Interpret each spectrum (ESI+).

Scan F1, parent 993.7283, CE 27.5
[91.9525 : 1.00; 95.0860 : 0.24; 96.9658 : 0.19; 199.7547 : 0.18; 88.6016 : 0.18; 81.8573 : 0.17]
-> Best ion formula, uncertain: C63H102KO6+. Another ion of the same compound would help confirm this. Much of the strong signal is not assigned to this ion. Retention 1213 s.

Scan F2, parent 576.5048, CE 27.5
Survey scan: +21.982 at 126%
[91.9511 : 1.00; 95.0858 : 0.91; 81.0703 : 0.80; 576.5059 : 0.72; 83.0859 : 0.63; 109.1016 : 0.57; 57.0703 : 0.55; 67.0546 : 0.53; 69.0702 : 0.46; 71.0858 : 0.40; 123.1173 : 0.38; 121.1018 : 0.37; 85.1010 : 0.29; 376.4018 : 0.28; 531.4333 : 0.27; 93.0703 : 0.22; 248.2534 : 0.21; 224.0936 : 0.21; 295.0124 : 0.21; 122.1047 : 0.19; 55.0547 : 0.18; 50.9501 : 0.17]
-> Best ion formula, uncertain: C37H67O4+. The selected precursor is its M+1 isotope peak. Estimated probability 0.63. Retention 1197 s.

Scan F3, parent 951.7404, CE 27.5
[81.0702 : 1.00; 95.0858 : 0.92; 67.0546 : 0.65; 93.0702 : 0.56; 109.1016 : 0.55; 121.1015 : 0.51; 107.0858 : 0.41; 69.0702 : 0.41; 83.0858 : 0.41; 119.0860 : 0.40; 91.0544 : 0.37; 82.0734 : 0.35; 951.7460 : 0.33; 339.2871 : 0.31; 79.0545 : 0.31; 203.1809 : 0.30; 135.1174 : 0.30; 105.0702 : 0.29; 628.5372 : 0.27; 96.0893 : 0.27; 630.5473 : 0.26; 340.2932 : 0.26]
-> Best ion formula, uncertain: C61H100NaO6+. Another ion of the same compound would help confirm this. Estimated probability 0.52. The spectrum may be mixed. Retention 1219 s.
Peak assignments: 67.0546 C5H7+ | 69.0702 C5H9+ | 79.0545 C6H7+ | 81.0702 C6H9+ | 83.0858 C6H11+ | 91.0544 C7H7+ | 93.0702 C7H9+ | 95.0858 C7H11+ | 105.0702 C8H9+ | 107.0858 C8H11+ | 109.1016 C8H13+ | 119.0860 C9H11+ | 121.1015 C9H13+ | 135.1174 C10H15+ | 203.1809 C15H23+ | 339.2871 C19H40NaO3+ | 951.7460 precursor

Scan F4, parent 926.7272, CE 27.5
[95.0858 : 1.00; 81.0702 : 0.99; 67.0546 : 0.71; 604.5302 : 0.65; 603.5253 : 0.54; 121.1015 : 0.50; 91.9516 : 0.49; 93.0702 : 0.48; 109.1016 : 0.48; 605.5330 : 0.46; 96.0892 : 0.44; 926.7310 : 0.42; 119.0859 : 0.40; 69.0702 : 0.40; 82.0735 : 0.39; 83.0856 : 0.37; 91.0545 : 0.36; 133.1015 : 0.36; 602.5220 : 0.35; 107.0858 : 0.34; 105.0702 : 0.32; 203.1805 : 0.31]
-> Best ion formula, uncertain: C59H98NaO6+. The spectrum may be mixed. Retention 1210 s.

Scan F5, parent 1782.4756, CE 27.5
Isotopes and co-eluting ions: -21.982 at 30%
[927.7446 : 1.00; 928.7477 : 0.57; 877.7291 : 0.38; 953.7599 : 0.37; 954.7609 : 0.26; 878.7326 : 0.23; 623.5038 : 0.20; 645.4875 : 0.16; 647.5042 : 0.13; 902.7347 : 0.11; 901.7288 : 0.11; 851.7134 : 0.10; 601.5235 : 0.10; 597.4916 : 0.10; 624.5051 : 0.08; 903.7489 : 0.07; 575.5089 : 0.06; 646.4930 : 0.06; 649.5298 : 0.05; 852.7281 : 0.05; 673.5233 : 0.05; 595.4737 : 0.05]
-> Best ion formula, uncertain: C116H197O12+. Another ion of the same compound would help confirm this. Much of the strong signal is not assigned to this ion. Retention 1218 s.

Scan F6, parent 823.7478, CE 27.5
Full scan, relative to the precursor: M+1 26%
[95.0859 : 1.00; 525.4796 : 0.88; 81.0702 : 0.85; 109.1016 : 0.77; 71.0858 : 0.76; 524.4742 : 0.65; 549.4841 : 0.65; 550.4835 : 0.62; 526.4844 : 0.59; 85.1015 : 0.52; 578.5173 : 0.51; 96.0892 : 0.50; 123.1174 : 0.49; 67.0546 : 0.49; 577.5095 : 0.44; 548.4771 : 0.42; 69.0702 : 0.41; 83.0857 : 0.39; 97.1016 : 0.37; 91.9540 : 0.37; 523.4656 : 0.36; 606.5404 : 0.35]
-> Best ion formula, uncertain: C50H99N2O6+. Another ion of the same compound would help confirm this. Estimated probability 0.80. Retention 1221 s.
Peak assignments: 67.0546 C5H7+ | 69.0702 C5H9+ | 71.0858 C5H11+ | 81.0702 C6H9+ | 83.0857 C6H11+ | 85.1015 C6H13+ | 95.0859 C7H11+ | 97.1016 C7H13+ | 109.1016 C8H13+ | 123.1174 C9H15+ | 526.4844 C32H64NO4+ | 549.4841 C30H65N2O6+ | 550.4835 C34H64NO4+ | 578.5173 C36H68NO4+

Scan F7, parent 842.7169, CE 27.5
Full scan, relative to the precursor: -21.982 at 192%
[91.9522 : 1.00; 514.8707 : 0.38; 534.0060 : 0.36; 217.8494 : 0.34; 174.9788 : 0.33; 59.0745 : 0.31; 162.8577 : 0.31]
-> Best ion formula, uncertain: C53H96NO6+. A better scan would help confirm this. Much of the strong signal is not assigned to this ion. Retention 1197 s.

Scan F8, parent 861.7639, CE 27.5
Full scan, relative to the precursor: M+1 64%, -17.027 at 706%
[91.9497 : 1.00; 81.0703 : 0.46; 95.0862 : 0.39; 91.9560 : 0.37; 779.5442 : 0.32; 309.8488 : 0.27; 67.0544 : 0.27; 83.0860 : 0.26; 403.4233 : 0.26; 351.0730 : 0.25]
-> Best ion formula, uncertain: C53H101N2O6+. Another ion of the same compound would help confirm this. Much of the strong signal is not assigned to this ion. Retention 1216 s.

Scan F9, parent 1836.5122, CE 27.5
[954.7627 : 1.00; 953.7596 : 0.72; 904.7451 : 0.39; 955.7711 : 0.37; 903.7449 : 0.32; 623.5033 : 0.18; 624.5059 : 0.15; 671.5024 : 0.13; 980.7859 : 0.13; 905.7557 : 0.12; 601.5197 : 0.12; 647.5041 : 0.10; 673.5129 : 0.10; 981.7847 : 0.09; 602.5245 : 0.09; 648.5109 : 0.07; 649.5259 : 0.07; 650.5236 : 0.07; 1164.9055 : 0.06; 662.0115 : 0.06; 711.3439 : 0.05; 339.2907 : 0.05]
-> Best ion formula, uncertain: C118H204NaO12+. Another ion of the same compound would help confirm this. Much of the strong signal is not assigned to this ion. Retention 1224 s.

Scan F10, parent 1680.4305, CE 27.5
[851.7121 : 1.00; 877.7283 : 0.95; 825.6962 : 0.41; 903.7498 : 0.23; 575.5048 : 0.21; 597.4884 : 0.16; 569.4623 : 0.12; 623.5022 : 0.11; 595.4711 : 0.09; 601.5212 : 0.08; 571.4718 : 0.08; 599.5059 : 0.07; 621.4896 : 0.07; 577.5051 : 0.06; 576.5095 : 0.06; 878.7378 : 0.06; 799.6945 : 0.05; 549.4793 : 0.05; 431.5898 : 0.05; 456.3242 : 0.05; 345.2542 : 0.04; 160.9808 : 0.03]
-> The ion is C106H192NaO12+. Another ion of the same compound would help confirm this. Much of the strong signal is not assigned to this ion. Retention 1221 s.

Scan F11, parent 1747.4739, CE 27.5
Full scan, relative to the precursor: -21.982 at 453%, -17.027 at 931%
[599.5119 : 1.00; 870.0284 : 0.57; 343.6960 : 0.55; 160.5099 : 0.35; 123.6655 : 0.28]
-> Best ion formula, uncertain: C112H196NO12+. Another ion of the same compound would help confirm this. Much of the strong signal is not assigned to this ion. Retention 1191 s.

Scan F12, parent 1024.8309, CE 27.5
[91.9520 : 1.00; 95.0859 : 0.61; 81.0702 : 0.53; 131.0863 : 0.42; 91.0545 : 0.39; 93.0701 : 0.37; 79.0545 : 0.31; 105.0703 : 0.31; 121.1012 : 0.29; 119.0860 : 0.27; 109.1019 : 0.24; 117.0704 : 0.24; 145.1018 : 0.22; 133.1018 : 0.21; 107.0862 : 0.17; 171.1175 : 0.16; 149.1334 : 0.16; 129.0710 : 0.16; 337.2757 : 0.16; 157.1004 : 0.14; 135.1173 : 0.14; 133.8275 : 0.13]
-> Best ion formula, uncertain: C67H110NO6+. Estimated probability 0.70. Retention 1222 s.
Peak assignments: 79.0545 C6H7+ | 81.0702 C6H9+ | 91.0545 C7H7+ | 93.0701 C7H9+ | 95.0859 C7H11+ | 105.0703 C8H9+ | 107.0862 C8H11+ | 109.1019 C8H13+ | 117.0704 C9H9+ | 119.0860 C9H11+ | 121.1012 C9H13+ | 129.0710 C10H9+ | 131.0863 C10H11+ | 133.1018 C10H13+ | 135.1173 C10H15+ | 145.1018 C11H13+ | 149.1334 C11H17+ | 157.1004 C12H13+ | 171.1175 C13H15+ | 337.2757 C21H37O3+

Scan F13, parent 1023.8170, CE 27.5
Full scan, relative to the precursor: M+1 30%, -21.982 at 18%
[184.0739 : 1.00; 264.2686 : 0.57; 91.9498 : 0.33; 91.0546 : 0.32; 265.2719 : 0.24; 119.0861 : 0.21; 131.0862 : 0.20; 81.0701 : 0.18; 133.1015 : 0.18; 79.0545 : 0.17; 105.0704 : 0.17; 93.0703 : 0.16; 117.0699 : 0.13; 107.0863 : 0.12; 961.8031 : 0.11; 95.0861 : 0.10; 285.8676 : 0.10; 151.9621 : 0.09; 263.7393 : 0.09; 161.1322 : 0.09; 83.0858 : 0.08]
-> Small ions: 133.1015 C10H13+, 131.0862 C10H11+, 119.0861 C9H11+, 117.0699 C9H9+, 107.0863 C8H11+, 105.0704 C8H9+, 95.0861 C7H11+, 93.0703 C7H9+, 91.0546 C7H7+, 83.0858 C6H11+, 81.0701 C6H9+, 79.0545 C6H7+. Possible markers: 91.0546 (benzyl or tropylium). Retention 1202 s.

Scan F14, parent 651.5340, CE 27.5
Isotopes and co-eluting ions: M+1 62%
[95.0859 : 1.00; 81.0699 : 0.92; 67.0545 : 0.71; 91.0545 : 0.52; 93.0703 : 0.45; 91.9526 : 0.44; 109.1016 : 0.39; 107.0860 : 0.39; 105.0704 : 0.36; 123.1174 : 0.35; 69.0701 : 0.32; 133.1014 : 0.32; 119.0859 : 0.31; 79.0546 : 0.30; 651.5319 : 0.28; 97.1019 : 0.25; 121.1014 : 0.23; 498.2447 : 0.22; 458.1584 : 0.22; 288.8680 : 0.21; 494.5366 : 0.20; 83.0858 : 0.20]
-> Best ion formula, uncertain: C43H71O4+. Retention 1205 s.
Peak assignments: 67.0545 C5H7+ | 69.0701 C5H9+ | 79.0546 C6H7+ | 81.0699 C6H9+ | 83.0858 C6H11+ | 91.0545 C7H7+ | 93.0703 C7H9+ | 95.0859 C7H11+ | 97.1019 C7H13+ | 105.0704 C8H9+ | 107.0860 C8H11+ | 109.1016 C8H13+ | 119.0859 C9H11+ | 121.1014 C9H13+ | 123.1174 C9H15+ | 133.1014 C10H13+ | 651.5319 precursor

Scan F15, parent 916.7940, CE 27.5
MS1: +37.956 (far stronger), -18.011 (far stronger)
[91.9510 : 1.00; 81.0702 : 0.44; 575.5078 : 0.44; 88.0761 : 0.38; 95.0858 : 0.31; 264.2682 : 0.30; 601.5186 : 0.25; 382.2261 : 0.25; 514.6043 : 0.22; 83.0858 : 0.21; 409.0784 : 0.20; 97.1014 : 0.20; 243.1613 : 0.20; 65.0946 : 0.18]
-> Best ion formula, uncertain: C57H106NO7+. This spectrum alone may not be enough to confirm it. Estimated probability 0.67. Retention 1216 s.
Peak assignments: 81.0702 C6H9+ | 83.0858 C6H11+ | 95.0858 C7H11+ | 97.1014 C7H13+ | 243.1613 C13H23O4+ | 264.2682 C18H34N+ | 382.2261 C20H32NO6+ | 575.5078 C37H67O4+ | 601.5186 C39H69O4+

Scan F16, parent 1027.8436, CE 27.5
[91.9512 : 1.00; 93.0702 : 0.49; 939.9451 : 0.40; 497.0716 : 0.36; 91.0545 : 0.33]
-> Best ion formula, uncertain: C67H112NO6+. The selected precursor is its M+1 isotope peak. Retention 1219 s.

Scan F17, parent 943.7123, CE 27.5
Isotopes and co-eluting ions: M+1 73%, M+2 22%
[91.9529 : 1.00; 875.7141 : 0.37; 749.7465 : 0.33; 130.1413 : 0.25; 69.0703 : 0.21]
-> Best ion formula, uncertain: C59H100KO6+. Another ion of the same compound would help confirm this. Much of the strong signal is not assigned to this ion. Retention 1213 s.

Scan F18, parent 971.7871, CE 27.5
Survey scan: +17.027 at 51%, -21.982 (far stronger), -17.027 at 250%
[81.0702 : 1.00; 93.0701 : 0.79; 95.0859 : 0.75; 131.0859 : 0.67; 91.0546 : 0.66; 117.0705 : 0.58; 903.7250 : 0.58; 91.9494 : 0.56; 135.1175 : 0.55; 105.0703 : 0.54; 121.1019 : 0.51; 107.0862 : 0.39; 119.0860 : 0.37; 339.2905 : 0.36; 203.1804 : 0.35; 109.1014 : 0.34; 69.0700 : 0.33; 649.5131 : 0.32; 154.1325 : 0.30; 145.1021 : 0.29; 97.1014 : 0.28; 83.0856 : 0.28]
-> Precursor loses C5H8 to 903.7250. Small ions: 145.1021 C11H13+, 135.1175 C10H15+, 131.0859 C10H11+, 121.1019 C9H13+, 119.0860 C9H11+, 117.0705 C9H9+, 109.1014 C8H13+, 107.0862 C8H11+, 105.0703 C8H9+, 97.1014 C7H13+, 95.0859 C7H11+, 93.0701 C7H9+, 91.0546 C7H7+, 83.0856 C6H11+, 81.0702 C6H9+, 69.0700 C5H9+. Possible markers: 91.0546 (benzyl or tropylium). Retention 1207 s.

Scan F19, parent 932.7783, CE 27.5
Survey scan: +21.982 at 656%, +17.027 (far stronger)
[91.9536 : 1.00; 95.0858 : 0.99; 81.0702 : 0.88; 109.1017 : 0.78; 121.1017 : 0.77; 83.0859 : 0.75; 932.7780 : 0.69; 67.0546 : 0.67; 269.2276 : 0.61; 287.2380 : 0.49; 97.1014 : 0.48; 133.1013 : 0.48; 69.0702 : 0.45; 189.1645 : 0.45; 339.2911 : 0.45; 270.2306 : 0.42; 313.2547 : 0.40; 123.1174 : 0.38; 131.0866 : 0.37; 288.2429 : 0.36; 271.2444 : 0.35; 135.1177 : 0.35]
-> Small ions: 135.1177 C10H15+, 133.1013 C10H13+, 131.0866 C10H11+, 123.1174 C9H15+, 121.1017 C9H13+, 109.1017 C8H13+, 97.1014 C7H13+, 95.0858 C7H11+, 83.0859 C6H11+, 81.0702 C6H9+, 69.0702 C5H9+, 67.0546 C5H7+. Retention 1219 s.

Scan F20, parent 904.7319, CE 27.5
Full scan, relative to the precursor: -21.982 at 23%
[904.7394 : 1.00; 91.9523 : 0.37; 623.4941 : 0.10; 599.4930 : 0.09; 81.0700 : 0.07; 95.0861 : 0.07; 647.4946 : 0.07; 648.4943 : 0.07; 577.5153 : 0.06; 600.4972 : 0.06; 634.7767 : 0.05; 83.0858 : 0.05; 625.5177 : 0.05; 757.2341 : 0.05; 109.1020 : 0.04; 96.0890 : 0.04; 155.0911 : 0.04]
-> Best ion formula, uncertain: C56H99NNaO6+. Another ion of the same compound would help confirm this. Estimated probability 0.80. Retention 1215 s.
Peak assignments: 81.0700 C6H9+ | 83.0858 C6H11+ | 95.0861 C7H11+ | 109.1020 C8H13+ | 577.5153 C35H70NaO4+ | 648.4943 C40H67NNaO4+ | 904.7394 precursor

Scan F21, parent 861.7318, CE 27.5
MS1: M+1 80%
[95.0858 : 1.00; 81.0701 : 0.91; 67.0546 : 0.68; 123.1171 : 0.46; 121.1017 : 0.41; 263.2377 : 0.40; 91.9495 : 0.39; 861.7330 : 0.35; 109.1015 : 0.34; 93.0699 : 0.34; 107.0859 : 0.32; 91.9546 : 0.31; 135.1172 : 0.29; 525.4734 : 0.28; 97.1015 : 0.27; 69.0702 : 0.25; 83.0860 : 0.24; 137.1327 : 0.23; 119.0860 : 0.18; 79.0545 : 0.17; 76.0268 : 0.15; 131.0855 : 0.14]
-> Best ion formula, uncertain: C57H97O5+. Another ion of the same compound would help confirm this. Estimated probability 0.78. Retention 1194 s.
Peak assignments: 67.0546 C5H7+ | 69.0702 C5H9+ | 79.0545 C6H7+ | 81.0701 C6H9+ | 83.0860 C6H11+ | 93.0699 C7H9+ | 95.0858 C7H11+ | 97.1015 C7H13+ | 107.0859 C8H11+ | 109.1015 C8H13+ | 119.0860 C9H11+ | 121.1017 C9H13+ | 123.1171 C9H15+ | 131.0855 C10H11+ | 135.1172 C10H15+ | 137.1327 C10H17+ | 263.2377 C18H31O+ | 861.7330 precursor

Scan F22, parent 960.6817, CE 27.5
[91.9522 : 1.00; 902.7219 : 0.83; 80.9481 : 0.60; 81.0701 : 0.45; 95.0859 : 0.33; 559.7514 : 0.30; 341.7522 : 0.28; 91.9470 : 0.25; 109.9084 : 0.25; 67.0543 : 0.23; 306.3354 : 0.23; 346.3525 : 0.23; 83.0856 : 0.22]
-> Small ions: 95.0859 C7H11+, 83.0856 C6H11+, 81.0701 C6H9+, 67.0543 C5H7+. The spectrum may be mixed. Retention 1200 s.

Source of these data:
Species: Mus musculus
Acquired on: Thermo Q Exactive Orbitrap
Medium: high-fat diet
Material: blood plasma
Treatment: vehicle
Run details: diet: HFD; chromatography: Reversed phase; Thermo Acclaim C30 (150 x 2.1mm,3um); sample source: Plasma
Dataset: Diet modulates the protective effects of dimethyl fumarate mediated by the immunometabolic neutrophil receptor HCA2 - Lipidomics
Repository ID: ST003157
